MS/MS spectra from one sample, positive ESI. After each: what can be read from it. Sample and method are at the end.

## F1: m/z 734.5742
86.0979=7.1
104.1046=5.6
138.0610=6.1
184.0729=100.0
185.0763=18.4
205.0833=5.7
270.7924=6.1
309.9898=5.9
337.2654=6.4
338.2810=6.3
347.1792=5.8
388.9172=6.4
437.2282=6.6 "C20H38O8P+"
496.3414=7.4 "C24H51NO7P+"
536.2715=8.8
593.5565=6.9
595.8223=7.4
734.5698=12.5 "C40H81NO8P+ precursor"
Assignment: Ion formula probably C40H81NO8P+. Class: Glycerophospholipids. It comes off at 459 s.

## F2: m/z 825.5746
86.0929=8.3
146.9802=9.6
184.0731=100.0
264.2671=7.9 "C18H34N+"
354.7952=7.8
549.6207=8.1
639.4940=10.6
641.5113=23.7
642.5154=8.2
643.5282=7.8
648.6345=8.2
687.6279=7.9
765.5070=8.7 "C43H74O9P+ loss of C2H8N2"
766.5100=11.6
767.5186=8.1 "C43H76O9P+ loss of C2H6N2"
769.4758=10.8
822.5594=11.4
823.5669=9.5
Assignment: Ion formula probably C45H82N2O9P+. It comes off at 542 s.

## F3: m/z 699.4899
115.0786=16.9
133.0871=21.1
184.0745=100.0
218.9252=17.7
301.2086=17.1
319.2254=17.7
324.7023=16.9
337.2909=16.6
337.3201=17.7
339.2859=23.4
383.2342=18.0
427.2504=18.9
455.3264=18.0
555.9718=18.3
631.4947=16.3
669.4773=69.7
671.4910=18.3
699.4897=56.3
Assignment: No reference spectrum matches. No confident formula. Mass differences fit CO to 671.4910, CH2O to 669.4773. It comes off at 692 s.

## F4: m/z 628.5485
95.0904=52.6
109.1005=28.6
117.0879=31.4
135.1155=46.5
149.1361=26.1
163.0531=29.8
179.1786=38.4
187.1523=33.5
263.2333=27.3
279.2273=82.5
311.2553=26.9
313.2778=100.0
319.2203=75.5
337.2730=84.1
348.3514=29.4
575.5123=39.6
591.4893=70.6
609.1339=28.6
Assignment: Ion formula probably C37H74NO6+. Much of the strong signal is not assigned to this ion. It comes off at 697 s.

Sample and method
Source given for the study: Homo sapiens
Acquired on: maXis
Preparation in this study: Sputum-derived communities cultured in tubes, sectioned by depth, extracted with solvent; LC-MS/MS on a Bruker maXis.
Material: sputum culture section
Treatment: tobramycin
Project: 3D WinCF Tubes
Repository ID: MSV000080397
